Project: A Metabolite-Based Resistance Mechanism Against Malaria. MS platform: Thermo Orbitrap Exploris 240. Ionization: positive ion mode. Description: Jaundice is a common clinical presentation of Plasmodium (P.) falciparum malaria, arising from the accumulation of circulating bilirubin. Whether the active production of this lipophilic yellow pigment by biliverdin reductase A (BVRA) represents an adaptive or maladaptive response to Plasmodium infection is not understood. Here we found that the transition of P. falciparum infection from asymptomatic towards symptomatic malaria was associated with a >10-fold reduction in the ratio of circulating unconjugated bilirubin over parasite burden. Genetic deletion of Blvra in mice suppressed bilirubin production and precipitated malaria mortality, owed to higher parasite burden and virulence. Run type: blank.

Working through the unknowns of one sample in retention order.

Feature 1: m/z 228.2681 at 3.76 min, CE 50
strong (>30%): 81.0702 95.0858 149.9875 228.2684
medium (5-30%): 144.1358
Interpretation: Composition C15H34N+; not identified further. The spectrum may be mixed.

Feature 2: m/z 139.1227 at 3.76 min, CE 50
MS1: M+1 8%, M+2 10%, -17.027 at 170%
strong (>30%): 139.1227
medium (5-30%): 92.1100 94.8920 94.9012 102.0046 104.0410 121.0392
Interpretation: Composition C8H15N2+; not identified further. A better scan would help confirm this.

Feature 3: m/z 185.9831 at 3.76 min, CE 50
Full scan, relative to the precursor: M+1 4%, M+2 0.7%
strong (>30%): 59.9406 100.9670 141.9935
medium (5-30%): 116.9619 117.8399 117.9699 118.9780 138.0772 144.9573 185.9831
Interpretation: Reads as inorganic or metal-containing ion. (p = 0.80)

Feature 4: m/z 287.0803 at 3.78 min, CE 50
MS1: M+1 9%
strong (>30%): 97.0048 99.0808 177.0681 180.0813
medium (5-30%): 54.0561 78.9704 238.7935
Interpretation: Best ion formula, uncertain: C9H21O6P2+. A better scan would help confirm this.

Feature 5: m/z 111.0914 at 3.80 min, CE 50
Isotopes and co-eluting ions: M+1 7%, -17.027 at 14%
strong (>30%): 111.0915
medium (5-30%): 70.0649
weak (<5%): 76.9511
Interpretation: Composition C6H11N2+; not identified further. A better scan would help confirm this. (p = 0.98)

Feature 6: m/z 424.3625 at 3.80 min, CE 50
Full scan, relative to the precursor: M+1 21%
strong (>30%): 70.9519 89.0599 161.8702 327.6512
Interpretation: Best ion formula, uncertain: C22H50NO6+. A better scan would help confirm this. Some main peaks are unassigned, so the spectrum may be mixed.

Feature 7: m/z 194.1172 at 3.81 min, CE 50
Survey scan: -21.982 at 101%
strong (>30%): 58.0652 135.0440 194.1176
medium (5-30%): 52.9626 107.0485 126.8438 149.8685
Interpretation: Precursor loses C3H9N to 135.0440.

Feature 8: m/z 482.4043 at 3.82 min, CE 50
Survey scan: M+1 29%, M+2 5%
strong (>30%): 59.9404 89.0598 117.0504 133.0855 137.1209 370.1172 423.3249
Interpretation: Composition C25H56NO7+; not identified further. A better scan would help confirm this.
